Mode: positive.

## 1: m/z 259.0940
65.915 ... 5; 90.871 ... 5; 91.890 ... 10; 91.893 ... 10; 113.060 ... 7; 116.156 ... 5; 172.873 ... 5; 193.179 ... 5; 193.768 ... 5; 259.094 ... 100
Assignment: Ion formula C13H16NaO4+; adduct and structure open. This ion alone may not settle the call. RT = 3.5 min

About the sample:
Source: Homo sapiens
Instrument: Q Exactive
Material: serum
Dataset: U19 T1000 Serum Untargeted Metabolomics
Accession: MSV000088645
